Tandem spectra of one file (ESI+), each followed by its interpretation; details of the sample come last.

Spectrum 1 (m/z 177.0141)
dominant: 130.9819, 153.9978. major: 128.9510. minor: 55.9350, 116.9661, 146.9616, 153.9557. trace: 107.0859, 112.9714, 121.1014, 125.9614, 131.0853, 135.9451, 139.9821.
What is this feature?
Reads as inorganic or metal-containing ion. It comes off at 467 s.

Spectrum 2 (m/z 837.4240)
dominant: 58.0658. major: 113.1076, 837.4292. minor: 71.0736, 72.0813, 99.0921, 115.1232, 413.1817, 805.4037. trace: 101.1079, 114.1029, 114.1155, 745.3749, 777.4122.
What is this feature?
[M+H]+ of C44H60N4O12; a weak lead is COC1C=COC2(C)Oc3c(C)c(O)c4c(O)c(c(C=NN5CCCN(C)CC5)c(O)c4c3C2=O)NC(=O)C(C)=CC=CC(C)C(O)C(C)C(O)C(C)C(OC(C)=O)C1C or something close to it. It comes off at 461 s.
Peaks: 58.0658 C3H8N+ | 72.0813 C4H10N+ | 99.0921 C5H11N2+ | 101.1079 C5H13N2+ | 113.1076 C6H13N2+ | 114.1029 C5H12N3+ | 115.1232 C6H15N2+ | 805.4037 C43H57N4O11+ (CH4O lost) | 837.4292 C44H61N4O12+ (precursor)
Chance of each structure for C44H60N4O12 [M+H]+: Rifametane, CCN(CC)C(C)=NN=Cc1c2c(O)c3c(O)c(C)c4c(c3c1O)C(=O)C(C)(OC=CC(OC)C(C)C(OC(C)=O)C(C)C(O)C(C)C(O)C(C)C=CC=C(C)C(=O)N2)O4 (0.24) | CCN1CCN(N=Cc2c3c(O)c4c(O)c(C)c5c(c4c2O)C(=O)C(C)(OC=CC(OC)C(C)C(OC(C)=O)C(C)C(O)C(C)C(O)C(C)C=CC=C(C)C(=O)N3)O5)CC1 (0.23) | COC1C=COC2(C)Oc3c(C)c(O)c4c(O)c(c(C=NN5CCCN(C)CC5)c(O)c4c3C2=O)NC(=O)C(C)=CC=CC(C)C(O)C(C)C(O)C(C)C(OC(C)=O)C1C (0.07) | not listed (0.46)

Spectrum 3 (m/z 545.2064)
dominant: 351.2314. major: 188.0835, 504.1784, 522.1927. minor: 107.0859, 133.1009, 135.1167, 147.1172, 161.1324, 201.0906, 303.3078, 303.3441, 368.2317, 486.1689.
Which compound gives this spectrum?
By mass alone: 161.1324 C12H17+, 147.1172 C11H15+, 135.1167 C10H15+, 133.1009 C10H13+, 107.0859 C8H11+. It comes off at 477 s.

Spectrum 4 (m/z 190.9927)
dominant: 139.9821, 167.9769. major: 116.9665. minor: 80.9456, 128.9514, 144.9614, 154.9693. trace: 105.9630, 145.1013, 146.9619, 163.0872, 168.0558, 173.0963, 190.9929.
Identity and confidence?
Reads as inorganic or metal-containing ion. It comes off at 487 s.

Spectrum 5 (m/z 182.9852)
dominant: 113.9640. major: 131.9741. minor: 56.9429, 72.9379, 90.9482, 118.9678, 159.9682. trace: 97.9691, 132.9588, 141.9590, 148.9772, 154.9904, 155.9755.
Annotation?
Reads as inorganic or metal-containing ion. It comes off at 469 s.

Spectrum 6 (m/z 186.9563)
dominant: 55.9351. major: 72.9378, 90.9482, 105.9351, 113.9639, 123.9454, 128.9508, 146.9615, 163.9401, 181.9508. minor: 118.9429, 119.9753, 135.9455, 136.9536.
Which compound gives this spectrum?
Reads as inorganic or metal-containing ion. It comes off at 475 s.

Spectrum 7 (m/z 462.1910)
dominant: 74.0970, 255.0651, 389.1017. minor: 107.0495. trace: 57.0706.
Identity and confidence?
Candidate ion formulas, none certain: C27H28NO6+ 0.87. The first would be C27H27NO6 as [M+H]+. If C27H28NO6+: fragment formulas: 389.1017 C23H17O6+, 255.0651 C15H11O4+, 107.0495 C7H7O+, 74.0970 C4H12N+, 57.0706 C4H9+. It comes off at 485 s.

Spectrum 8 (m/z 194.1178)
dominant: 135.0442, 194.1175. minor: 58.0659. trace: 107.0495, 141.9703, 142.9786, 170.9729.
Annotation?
[M]+ of C11H16NO2; best candidate, uncertain: (4-carboxyphenyl)methyl-trimethylazanium, C[N+](C)(C)Cc1ccc(C(=O)O)cc1. It comes off at 481 s.
Peaks: 58.0659 C3H8N+ | 107.0495 C7H7O+ (C4H9NO lost) | 135.0442 C8H7O2+ (C3H9N lost) | 194.1175 C11H16NO2+ (precursor)
Chance of each structure for C11H16NO2 [M]+: (4-carboxyphenyl)methyl-trimethylazanium, C[N+](C)(C)Cc1ccc(C(=O)O)cc1 (0.56) | (3-carboxyphenyl)methyl-trimethylazanium, C[N+](C)(C)Cc1cccc(C(=O)O)c1 (0.06) | not listed (0.38)

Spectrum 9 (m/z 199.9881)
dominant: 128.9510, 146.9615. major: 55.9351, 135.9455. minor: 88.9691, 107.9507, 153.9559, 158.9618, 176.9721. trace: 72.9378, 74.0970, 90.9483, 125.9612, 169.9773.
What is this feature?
Reads as inorganic or metal-containing ion. It comes off at 479 s.

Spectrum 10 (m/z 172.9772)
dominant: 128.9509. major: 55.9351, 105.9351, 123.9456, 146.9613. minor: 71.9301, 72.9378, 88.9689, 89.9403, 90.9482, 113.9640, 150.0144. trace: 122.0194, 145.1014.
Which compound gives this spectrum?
Reads as inorganic or metal-containing ion. It comes off at 474 s.

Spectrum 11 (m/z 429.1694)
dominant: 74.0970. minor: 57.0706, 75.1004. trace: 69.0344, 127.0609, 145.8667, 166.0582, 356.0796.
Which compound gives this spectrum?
By mass alone: 74.0970 C4H12N+, 57.0706 C4H9+. It comes off at 460 s.

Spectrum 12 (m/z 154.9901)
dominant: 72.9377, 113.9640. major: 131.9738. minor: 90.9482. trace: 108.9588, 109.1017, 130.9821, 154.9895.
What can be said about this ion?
Reads as inorganic or metal-containing ion. It comes off at 474 s.

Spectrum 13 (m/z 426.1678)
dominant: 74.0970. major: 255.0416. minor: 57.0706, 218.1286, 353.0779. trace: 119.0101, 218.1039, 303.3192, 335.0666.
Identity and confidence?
By mass alone: 74.0970 C4H12N+, 57.0706 C4H9+. It comes off at 487 s.

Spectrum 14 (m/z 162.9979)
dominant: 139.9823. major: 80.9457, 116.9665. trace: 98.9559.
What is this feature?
Reads as inorganic or metal-containing ion. It comes off at 462 s.

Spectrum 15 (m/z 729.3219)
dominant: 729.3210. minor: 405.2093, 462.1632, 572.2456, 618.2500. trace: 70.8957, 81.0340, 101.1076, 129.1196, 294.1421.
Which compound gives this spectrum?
Tentative composition C36H46N6NaO9+. It comes off at 464 s.
Peaks: 81.0340 C5H5O+ | 101.1076 C5H13N2+ | 572.2456 C26H37N4NaO9+• | 729.3210 C36H46N6NaO9+ (precursor)
Chance of each structure for C36H46N6O9 [M+Na]+: CC1CC2C(=O)OCC(NC(=O)C(Cc3ccccc3)NC(=O)Cc3ccco3)C(=O)N3CCCC3C(=O)N(C)C(C)C(=O)NC(C)C(=O)N2C1 (in silico) (0.12) | CC1CC2C(=O)OCC(NC(=O)C(Cc3ccccc3)NC(=O)C=CC=CC=O)C(=O)N3CCCC3C(=O)N(C)C(C)C(=O)NC(C)C(=O)N2C1 (in silico) (0.04) | not listed (0.84)

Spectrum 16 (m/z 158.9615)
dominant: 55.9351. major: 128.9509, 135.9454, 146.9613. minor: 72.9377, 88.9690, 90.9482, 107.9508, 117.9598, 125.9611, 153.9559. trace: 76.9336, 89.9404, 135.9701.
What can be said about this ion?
Reads as inorganic or metal-containing ion. It comes off at 463 s.

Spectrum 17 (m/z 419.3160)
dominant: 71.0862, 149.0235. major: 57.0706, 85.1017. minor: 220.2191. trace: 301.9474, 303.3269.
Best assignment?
C26H43O4+; most likely C26H42O4 as [M+H]+. No structure assigned. Likely class: Benzene and substituted derivatives. It comes off at 480 s.
Peaks: 57.0706 C4H9+ | 71.0862 C5H11+ | 85.1017 C6H13+ | 149.0235 C8H5O3+
Chance of each structure for C26H42O4 [M+H]+: Diisononyl phthalate, CC(C)CCCCCCOC(=O)c1ccccc1C(=O)OCCCCCCC(C)C (0.30) | Bis(3,5,5-trimethylhexyl) phthalate, CC(CCOC(=O)c1ccccc1C(=O)OCCC(C)CC(C)(C)C)CC(C)(C)C (0.05) | bis(2,4-dimethylheptyl) benzene-1,2-dicarboxylate, CCCC(C)CC(C)COC(=O)c1ccccc1C(=O)OCC(C)CC(C)CCC (0.03) | not listed (0.62)

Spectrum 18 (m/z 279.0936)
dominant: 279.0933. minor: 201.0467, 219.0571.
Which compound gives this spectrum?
[M+H]+ of C18H15OP: Triphenylphosphine oxide, O=P(c1ccccc1)(c1ccccc1)c1ccccc1. It comes off at 466 s.

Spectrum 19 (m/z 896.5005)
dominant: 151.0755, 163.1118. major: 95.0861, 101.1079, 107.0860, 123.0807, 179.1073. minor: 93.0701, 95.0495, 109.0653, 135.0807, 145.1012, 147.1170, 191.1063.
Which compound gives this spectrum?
By mass alone: 163.1118 C11H15O+, 147.1170 C11H15+, 145.1012 C11H13+, 135.0807 C9H11O+, 123.0807 C8H11O+, 109.0653 C7H9O+, 107.0860 C8H11+, 101.1079 C5H13N2+, 95.0861 C7H11+, 95.0495 C6H7O+, 93.0701 C7H9+. It comes off at 462 s.

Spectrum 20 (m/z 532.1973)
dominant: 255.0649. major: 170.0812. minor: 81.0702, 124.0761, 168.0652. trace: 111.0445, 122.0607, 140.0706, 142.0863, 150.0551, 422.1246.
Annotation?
Candidate ion formulas, none certain: C30H30NO8+ 0.73. The first would be C30H29NO8 as [M+H]+. If C30H30NO8+: assigned ions: 422.1246 C23H20NO7+, 255.0649 C15H11O4+, 170.0812 C8H12NO3+, 168.0652 C8H10NO3+, 150.0551 C8H8NO2+, 142.0863 C7H12NO2+, 140.0706 C7H10NO2+, 124.0761 C7H10NO+, 122.0607 C7H8NO+, 111.0445 C6H7O2+, 81.0702 C6H9+. It comes off at 483 s.

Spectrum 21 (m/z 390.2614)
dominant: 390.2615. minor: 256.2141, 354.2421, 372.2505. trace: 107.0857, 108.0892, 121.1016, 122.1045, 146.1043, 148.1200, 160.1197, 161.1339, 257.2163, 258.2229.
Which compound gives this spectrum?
Tentative composition C21H37NNaO4+. It comes off at 477 s.
Peaks: 107.0857 C8H11+ | 121.1016 C9H13+ | 258.2229 C18H28N+ | 372.2505 C21H35NNaO3+ (H2O lost) | 390.2615 C21H37NNaO4+ (precursor)

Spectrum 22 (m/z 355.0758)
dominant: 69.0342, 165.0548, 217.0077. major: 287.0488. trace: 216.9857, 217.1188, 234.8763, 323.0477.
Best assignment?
By mass alone: 69.0342 C4H5O+. Candidate ion formulas, none certain: C12H16N2NaO9+ 0.11; C13H20N2NaO4S2+ 0.08. It comes off at 469 s.

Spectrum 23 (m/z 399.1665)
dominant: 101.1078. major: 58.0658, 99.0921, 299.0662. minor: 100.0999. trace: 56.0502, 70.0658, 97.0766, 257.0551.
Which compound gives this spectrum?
Candidate ion formulas, none certain: C20H23N4O5+ 0.73. The first would be C20H22N4O5 as [M+H]+. If C20H23N4O5+: fragments: 299.0662 C15H11N2O5+, 257.0551 C13H9N2O4+, 101.1078 C5H13N2+, 99.0921 C5H11N2+, 97.0766 C5H9N2+, 70.0658 C4H8N+, 58.0658 C3H8N+, 56.0502 C3H6N+. It comes off at 462 s.

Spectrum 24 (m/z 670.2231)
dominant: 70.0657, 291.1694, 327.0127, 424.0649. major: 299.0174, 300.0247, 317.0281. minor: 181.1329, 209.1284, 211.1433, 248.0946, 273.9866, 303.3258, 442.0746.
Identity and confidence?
[M+H]+ of C32H40BrN5O6; a weak lead is CC(C)CC1C(=O)N2CCCC2C2(O)OC(NC(=O)C3(O)C=C4c5cccc6[nH]c(Br)c(c56)CC4N(C)C3)(C(C)C)C(=O)N12 or something close to it. Likely class: Ergoline and derivatives. It comes off at 461 s.
Peaks: 70.0657 C4H8N+ | 209.1284 C11H17N2O2+ | 211.1433 C9H17N5O+• | 248.0946 C16H12N2O+• | 273.9866 C13H9BrNO+ | 299.0174 C15H12BrN2+ | 317.0281 C15H14BrN2O+ | 327.0127 C16H12BrN2O+ | 424.0649 C21H19BrN3O2+
Chance of each structure for C32H40BrN5O6 [M+H]+: CC(C)CC1C(=O)N2CCCC2C2(O)OC(NC(=O)C3(O)C=C4c5cccc6[nH]c(Br)c(c56)CC4N(C)C3)(C(C)C)C(=O)N12 (0.26) | CCC(C)C1C(=O)N2CCCC2C2(O)OC(NC(=O)C3(O)C=C4c5cccc6[nH]c(Br)c(c56)CC4N(C)C3)(C(C)C)C(=O)N12 (in silico) (0.06) | not listed (0.68)

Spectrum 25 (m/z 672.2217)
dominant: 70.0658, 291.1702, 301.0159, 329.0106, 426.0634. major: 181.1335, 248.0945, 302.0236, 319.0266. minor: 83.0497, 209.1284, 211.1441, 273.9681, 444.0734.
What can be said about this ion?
Tentative composition C32H41BrN5O6+. What was isolated is the M+2 isotope of that ion. It comes off at 460 s.

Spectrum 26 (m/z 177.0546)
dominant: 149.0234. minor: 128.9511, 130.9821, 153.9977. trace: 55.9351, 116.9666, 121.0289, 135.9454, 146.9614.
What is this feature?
[M+H-H2O]+ of C10H10O4; best candidate, uncertain: Monoethyl phthalate, CCOC(=O)c1ccccc1C(=O)O. It comes off at 492 s.
Peaks: 121.0289 C7H5O2+ (C3H4O lost) | 149.0234 C8H5O3+ (C2H4 lost)
Chance of each structure for C10H10O4 [M+H-H2O]+: Monoethyl phthalate, CCOC(=O)c1ccccc1C(=O)O (0.61) | not listed (0.39)

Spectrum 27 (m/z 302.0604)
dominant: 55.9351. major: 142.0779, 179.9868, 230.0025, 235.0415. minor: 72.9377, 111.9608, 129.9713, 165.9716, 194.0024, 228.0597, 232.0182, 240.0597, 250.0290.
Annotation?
Likely iron adduct ion: FeC15H18O3+. It comes off at 472 s.

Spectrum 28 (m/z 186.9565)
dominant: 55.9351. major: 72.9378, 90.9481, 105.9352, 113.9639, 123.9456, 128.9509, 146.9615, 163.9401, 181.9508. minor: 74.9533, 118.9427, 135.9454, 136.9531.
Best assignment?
Reads as inorganic or metal-containing ion. It comes off at 496 s.

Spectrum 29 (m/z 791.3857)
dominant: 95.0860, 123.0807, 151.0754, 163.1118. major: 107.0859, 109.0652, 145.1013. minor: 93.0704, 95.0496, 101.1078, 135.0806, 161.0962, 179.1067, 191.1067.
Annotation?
[M+H]+ of C42H54N4O11; a weak lead is COC1C=COC2(C)Oc3c(C)c(O)c4c(O)c(c5c(c4c3C2=O)=NC2(CCNCC2)N=5)NC(=O)C(C)=CC=CC(C)C(O)C(C)C(O)C(C)C(OC(C)=O)C1C or something close to it. It comes off at 461 s.
Peaks: 93.0704 C7H9+ | 95.0496 C6H7O+ | 95.0860 C7H11+ | 101.1078 C5H13N2+ | 107.0859 C8H11+ | 109.0652 C7H9O+ | 123.0807 C8H11O+ | 135.0806 C9H11O+ | 145.1013 C11H13+ | 151.0754 C9H11O2+ | 161.0962 C11H13O+ | 163.1118 C11H15O+ | 179.1067 C11H15O2+ | 191.1067 C12H15O2+

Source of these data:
Mass spectrometer: Q Exactive HF
Preparation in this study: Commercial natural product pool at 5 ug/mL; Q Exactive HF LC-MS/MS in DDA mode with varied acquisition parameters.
Sample metadata: dose: 5 ug/mL; method: DDA, MS2 resolution 15K; material: commercial natural products pool
Data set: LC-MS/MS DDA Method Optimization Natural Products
